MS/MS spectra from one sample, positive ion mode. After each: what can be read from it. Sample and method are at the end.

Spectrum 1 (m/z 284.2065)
87.0447	77	C4H7O2+ loss of C8H23NO4
89.0603	999	C4H9O2+ loss of C8H21NO4
90.0635	219
99.0442	21
103.0394	219	C4H7O3+ loss of C8H23NO3
103.0757	80	C5H11O2+ loss of C7H19NO4
107.0706	27
119.0704	29
133.0860	643
134.0894	162
147.0652	28
151.0966	58	C6H15O4+ loss of C6H15NO2
154.1226	22
177.1122	87
178.1153	44
191.0915	23
195.1226	37
221.1016	101
239.1489	946	C10H23O6+ loss of C2H7N
240.1512	31
266.1003	37
266.1751	55
Best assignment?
Tentatively 3,6,9,12,15-Pentaoxaheptadecan-1-ol, CCOCCOCCOCCOCCOCCO (C12H26O6, [M+NH4]+). Class: Organooxygen compounds. Confidence 0.53. tR 150 s.
Possible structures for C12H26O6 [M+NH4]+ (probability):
  3,6,9,12,15-Pentaoxaheptadecan-1-ol, CCOCCOCCOCCOCCOCCO, p=53%
  something else, p=47%

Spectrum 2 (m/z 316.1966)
86.0970	47
87.0446	999	C4H7O2+
89.0603	36
131.0703	64	C6H11O3+ loss of C6H19NO5
157.0860	24
175.0965	243
263.1491	45	C12H23O6+ loss of 2 H2O + NH3
Annotation?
Ion formula probably C12H30NO8+. Confidence 0.66. tR 151 s.

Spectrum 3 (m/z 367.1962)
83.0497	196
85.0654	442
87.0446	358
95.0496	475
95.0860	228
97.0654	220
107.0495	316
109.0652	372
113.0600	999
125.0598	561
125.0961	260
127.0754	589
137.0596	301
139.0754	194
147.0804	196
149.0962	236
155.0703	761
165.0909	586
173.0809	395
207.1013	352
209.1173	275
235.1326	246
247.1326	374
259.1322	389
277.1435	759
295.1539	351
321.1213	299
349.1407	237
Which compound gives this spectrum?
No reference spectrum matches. No confident formula. Small ions: 155.0703 C8H11O3+, 149.0962 C10H13O+, 147.0804 C10H11O+, 127.0754 C7H11O2+, 125.0961 C8H13O+, 125.0598 C7H9O2+, 113.0600 C6H9O2+, 109.0652 C7H9O+, 107.0495 C7H7O+, 97.0654 C6H9O+, 95.0860 C7H11+, 95.0496 C6H7O+, 87.0446 C4H7O2+, 85.0654 C5H9O+, 83.0497 C5H7O+. tR 155 s.

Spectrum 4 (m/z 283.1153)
89.0602	999	C4H9O2+ loss of C8H11NaO4
133.0860	484
177.1122	85	C8H17O4+ loss of C4H3NaO2
195.1228	22
239.1488	22
283.1143	107	C12H20NaO6+ (precursor)
What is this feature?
Ion formula probably C12H20NaO6+. Confidence 0.52. tR 156 s.

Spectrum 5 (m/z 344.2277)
84.0814	22
86.0969	43
87.0446	66	C4H7O2+
89.0602	999	C4H9O2+ (piece *CCOCCO)
133.0860	768
177.1121	163	C8H17O4+ (piece *CCOCCOCCOCCO)
221.1373	24
239.1485	36
246.1311	47
283.1750	45	C12H27O7+ (piece *OCCOCCOCCOCCOCCOCCO)
309.0966	23
327.2011	361	C14H31O8+ loss of NH3
Best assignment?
Likely heptaethylene glycol, OCCOCCOCCOCCOCCOCCOCCO (C14H30O8, [M+NH4]+). Class: Organooxygen compounds. Confidence 0.86. tR 158 s.
Possible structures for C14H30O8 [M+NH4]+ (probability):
  heptaethylene glycol, OCCOCCOCCOCCOCCOCCOCCO, p=86%
  something else, p=14%

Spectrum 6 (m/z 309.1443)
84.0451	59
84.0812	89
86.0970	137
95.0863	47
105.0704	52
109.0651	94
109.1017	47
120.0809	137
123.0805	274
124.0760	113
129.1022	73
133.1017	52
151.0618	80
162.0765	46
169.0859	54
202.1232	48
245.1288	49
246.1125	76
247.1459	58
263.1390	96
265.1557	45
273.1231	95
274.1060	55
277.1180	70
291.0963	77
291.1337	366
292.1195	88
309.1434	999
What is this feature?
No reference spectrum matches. Candidate ion formulas, none certain: C15H21N2O5+ 0.94. Top candidate: [M+H]+ of C15H20N2O5. Assuming C15H21N2O5+: peaks explained: 292.1195 C15H18NO5+, 277.1180 C14H17N2O4+, 273.1231 C15H17N2O3+, 265.1557 C14H21N2O3+, 263.1390 C14H19N2O3+, 246.1125 C14H16NO3+, 245.1288 C14H17N2O2+, 202.1232 C13H16NO+, 169.0859 C9H13O3+, 162.0765 C6H12NO4+, 129.1022 C6H13N2O+, 124.0760 C7H10NO+, 120.0809 C8H10N+, 109.1017 C8H13+, 109.0651 C7H9O+, 105.0704 C8H9+, 95.0863 C7H11+, 86.0970 C5H12N+, 84.0812 C5H10N+, 84.0451 C4H6NO+. Mass differences fit NH3 to 292.1195, H2O to 291.1337, 2 H2O to 273.1231, CH2O2 to 263.1390. tR 160 s.

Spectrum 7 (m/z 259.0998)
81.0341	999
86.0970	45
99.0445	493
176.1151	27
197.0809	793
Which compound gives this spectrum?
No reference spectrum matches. Candidate ion formulas, none certain: C12H19O4S+ 0.81. Top candidate: [M+H]+ of C12H18O4S. Assuming C12H19O4S+: assigned ions: 197.0809 C10H13O4+, 99.0445 C5H7O2+, 81.0341 C5H5O+. tR 165 s.

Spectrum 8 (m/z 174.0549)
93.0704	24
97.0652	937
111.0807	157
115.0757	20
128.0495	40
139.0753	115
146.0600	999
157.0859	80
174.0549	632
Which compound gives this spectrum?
Ion C10H8NO2+, likely [M+H]+ of C10H7NO2; structure open. tR 165 s.

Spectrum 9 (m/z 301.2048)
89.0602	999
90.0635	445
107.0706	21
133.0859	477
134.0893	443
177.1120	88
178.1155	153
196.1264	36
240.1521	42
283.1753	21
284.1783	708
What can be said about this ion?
Ion formula probably C12H30NO7+. The selected precursor is its M+1 isotope peak. tR 166 s.

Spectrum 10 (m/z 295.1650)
84.0451	46	C4H6NO+
84.0814	78	C5H10N+
86.0970	999	C5H12N+
93.0703	30
95.0860	33
97.0653	78	C6H9O+ loss of C9H14N2O3
99.0444	32
107.0858	35
115.0756	72	C6H11O2+ loss of C9H12N2O2
119.0859	32
120.0810	136	C8H10N+ loss of C7H13NO4
123.0806	102
129.1025	50	C6H13N2O+ loss of C9H10O3
136.0757	215	C8H10NO+ loss of C7H13NO3
150.0775	190
155.0705	40	C8H11O3+ loss of C7H12N2O
161.1077	59	C10H13N2+ loss of C5H10O4
165.0547	66	C9H9O3+ loss of C6H14N2O
166.0867	69	C9H12NO2+ loss of C6H11NO2
182.0810	152	C9H12NO3+ loss of C6H11NO
231.1127	58	C13H15N2O2+ loss of C2H8O2
232.0965	39
249.1223	53
250.1434	34
277.1184	191
277.1530	58
278.1031	51
295.1666	773	C15H23N2O4+ (precursor)
What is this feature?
Tentatively H-Leu-Tyr-OH, CC(C)CC(N)C(=O)NC(Cc1ccc(O)cc1)C(=O)O or a related isomer (C15H22N2O4, [M+H]+). Confidence 0.52. tR 167 s.
Possible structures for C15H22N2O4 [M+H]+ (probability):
  H-Leu-Tyr-OH, CC(C)CC(N)C(=O)NC(Cc1ccc(O)cc1)C(=O)O, p=52%
  Ile-Tyr, CCC(C)C(N)C(=O)NC(Cc1ccc(O)cc1)C(=O)O, p=11%
  something else, p=37%

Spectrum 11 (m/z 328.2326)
87.0446	27
89.0602	945	C4H9O2+
90.0636	31
103.0394	75	C4H7O3+
133.0860	721
134.0893	25
177.1122	224	C8H17O4+ loss of C6H17NO3
195.1226	54	C8H19O5+ loss of C6H15NO2
239.1488	48	C10H23O6+ loss of C4H11NO
283.1750	999	C12H27O7+ loss of C2H7N
328.2333	60	C14H34NO7+ (precursor)
Best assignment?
Tentatively CCOCCOCCOCCOCCOCCOCCO (C14H30O7, [M+NH4]+). Class: Organooxygen compounds. Confidence 0.63. tR 171 s.
Possible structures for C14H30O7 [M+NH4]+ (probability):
  CCOCCOCCOCCOCCOCCOCCO, p=63%
  something else, p=37%

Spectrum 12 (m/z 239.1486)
89.0603	999	C4H9O2+ loss of C6H14O4
95.0496	85	C6H7O+ loss of C4H16O5
95.0861	104	C7H11+ loss of C3H12O6
105.0702	99	C8H9+ loss of C2H14O6
107.0860	101	C8H11+ loss of C2H12O6
109.1013	95	C8H13+ loss of C2H10O6
119.0858	107	C9H11+ loss of CH12O6
121.1016	88
123.0808	179
125.0212	187
133.0861	435
133.1010	119
135.0809	91
137.0963	100
139.0755	121	C8H11O2+ loss of C2H12O4
147.0804	88
161.0959	135
175.0753	94
175.1113	124
179.1060	177
181.0847	96
193.0841	102
193.1208	98
203.1053	86
221.0807	87
221.1183	127
222.0578	142
239.1462	88
Identity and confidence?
Ion formula probably C10H23O6+. Confidence 0.60. tR 171 s.
Possible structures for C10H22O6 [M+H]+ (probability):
  pentaethylene glycol, OCCOCCOCCOCCOCCO, p=43%
  something else, p=57%

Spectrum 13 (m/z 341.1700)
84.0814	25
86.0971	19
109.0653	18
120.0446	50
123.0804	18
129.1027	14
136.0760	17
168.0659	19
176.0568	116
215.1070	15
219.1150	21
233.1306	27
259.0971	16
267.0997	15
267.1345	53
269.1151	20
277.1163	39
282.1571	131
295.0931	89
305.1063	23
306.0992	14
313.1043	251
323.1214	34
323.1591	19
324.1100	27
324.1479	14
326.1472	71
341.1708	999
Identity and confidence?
Ion formula probably C16H25N2O6+. This ion alone may not settle the call. tR 171 s.

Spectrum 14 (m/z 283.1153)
87.0447	28
89.0603	999	C4H9O2+ loss of C8H11NaO4
97.0653	20
109.0654	21
121.1015	24
133.0861	470
169.0472	51	C6H10NaO4+ loss of C6H10O2
177.1123	73	C8H17O4+ loss of C4H3NaO2
225.0735	52	C9H14NaO5+ loss of C3H6O
239.1488	23
265.1068	25
265.1552	24
266.1024	21
283.1153	350	C12H20NaO6+ (precursor)
What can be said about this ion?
Ion C12H20NaO6+, likely [M+Na]+ of C12H20O6; structure open. This scan alone may not settle the call. Confidence 0.73. tR 181 s.

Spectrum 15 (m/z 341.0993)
89.0602	26
103.0394	28
106.0400	21
108.0560	59	C5H6N3+
120.0446	206	C7H6NO+
123.0802	21
124.0506	23
154.0864	20
166.0724	20
176.0567	476	C7H6N5O+ loss of C8H7NO3
194.0673	48	C7H8N5O2+ loss of C8H5NO2
267.0992	52	C13H11N6O+ loss of C2H2O3
269.1149	57	C13H13N6O+ loss of C2O3
282.1573	93
295.0936	400	C14H11N6O2+ loss of CH2O2
299.0884	26
313.1042	999	C14H13N6O3+ loss of CO
323.1158	22
326.1471	25
Annotation?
Tentatively Nc1nc2ncc(CN(C=O)c3ccc(C(=O)O)cc3)nc2c(=O)[nH]1 (C15H12N6O4, [M+H]+). Confidence 0.54. tR 182 s.
Possible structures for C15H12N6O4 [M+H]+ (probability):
  Nc1nc2ncc(CN(C=O)c3ccc(C(=O)O)cc3)nc2c(=O)[nH]1, p=54%
  Nc1nc2ncc(CNc3ccc(C(=O)C(=O)O)cc3)nc2c(=O)[nH]1, p=5%
  something else, p=41%

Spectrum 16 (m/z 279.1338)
123.0806	27
147.0917	999	C9H11N2+ (piece *n1cnc2cc(C)c(C)cc21)
166.0860	21
219.0569	23
247.1080	42	C13H15N2O3+ loss of CH4O
261.1232	64	C14H17N2O3+ loss of H2O
279.1320	174	C14H19N2O4+ (precursor)
Which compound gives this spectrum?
Likely alpha-ribazole, Cc1cc2ncn(C3OC(CO)C(O)C3O)c2cc1C (C14H18N2O4, [M+H]+). Class: Nucleoside and nucleotide analogues. Confidence 0.80. tR 185 s.
Possible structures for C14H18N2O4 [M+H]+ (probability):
  alpha-ribazole, Cc1cc2ncn(C3OC(CO)C(O)C3O)c2cc1C, p=80%
  something else, p=20%

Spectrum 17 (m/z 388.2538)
87.0446	42	C4H7O2+
89.0602	999	C4H9O2+
133.0860	682
177.1121	175	C8H17O4+
221.1381	22
254.0672	28
283.1750	34
327.2012	34
371.2274	243	C16H35O9+ loss of NH3
Annotation?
Tentatively Octaethylene glycol, OCCOCCOCCOCCOCCOCCOCCOCCO (C16H34O9, [M+NH4]+). Class: Organooxygen compounds. Confidence 0.56. tR 189 s.
Possible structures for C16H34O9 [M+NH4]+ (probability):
  Octaethylene glycol, OCCOCCOCCOCCOCCOCCOCCOCCO, p=56%
  something else, p=44%

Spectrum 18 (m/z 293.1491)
86.0969	102	C5H12N+
93.0705	41	C7H9+
97.0654	56	C6H9O+ loss of C9H12N2O3
111.0808	92	C7H11O+ loss of C8H10N2O3
113.0600	43	C6H9O2+ loss of C9H12N2O2
122.0605	40	C7H8NO+ loss of C8H13NO3
123.0806	224
124.0756	51	C7H10NO+ loss of C8H11NO3
125.0962	73	C8H13O+ loss of C7H8N2O3
130.0864	57	C6H12NO2+ loss of C9H9NO2
136.0757	68	C8H10NO+ loss of C7H11NO3
138.0912	73	C8H12NO+ loss of C7H9NO3
139.0755	96	C8H11O2+ loss of C7H10N2O2
149.0961	56	C10H13O+ loss of C5H8N2O3
152.0700	44
153.0913	41	C9H13O2+ loss of C6H8N2O2
205.0976	37	C11H13N2O2+ loss of C4H8O2
229.1329	36
233.1311	54
243.1137	50	C14H15N2O2+ loss of CH6O2
247.1468	53
248.1286	40	C14H18NO3+ loss of CH3NO
257.1276	45
261.1233	115	C14H17N2O3+ loss of CH4O
275.1022	92
275.1387	334	C15H19N2O3+ loss of H2O
276.1229	63	C15H18NO4+ loss of NH3
293.1494	999	C15H21N2O4+ (precursor)
Which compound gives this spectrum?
Ion C15H21N2O4+, likely [M+H]+ of C15H20N2O4; structure open. Confidence 0.82. tR 189 s.
Possible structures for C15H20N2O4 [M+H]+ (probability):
  Epiderstatin, CC1CC(C)C(O)=NC1=CC(=O)CC1CC(=O)N=C(O)C1, p=14%
  something else, p=86%

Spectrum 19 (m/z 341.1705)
84.0814	39	C5H10N+
86.0973	29	C5H12N+
87.0445	46	C4H7O2+
89.0603	75	C4H9O2+
98.0970	19	C6H12N+
103.0394	110	C4H7O3+
109.0651	30	C7H9O+
120.0447	54	C7H6NO+
123.0799	40
133.0862	41
136.0761	22	C8H10NO+
139.0757	22	C8H11O2+
147.0807	21	C10H11O+ loss of C6H14N2O5
176.0568	120	C6H10NO5+ loss of C10H15NO
189.0909	26	C12H13O2+ loss of C4H12N2O4
251.1405	20	C13H19N2O3+ loss of C3H6O3
269.1166	20
277.1113	21
282.1574	191	C14H22N2O4+•
295.0937	112
305.1078	22
305.1428	20
313.1043	254
323.1122	35
323.1609	20	C16H23N2O5+ loss of H2O
324.1097	31
326.1474	44	C15H22N2O6+•
341.1696	999	C16H25N2O6+ (precursor)
What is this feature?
Ion formula probably C16H25N2O6+. This ion alone may not settle the call. Confidence 0.73. tR 192 s.

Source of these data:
Source given for the study: environmental samples
Instrument: Q Exactive
Extract: PPL solid-phase extraction
Material: seawater dissolved organic matter
Dataset: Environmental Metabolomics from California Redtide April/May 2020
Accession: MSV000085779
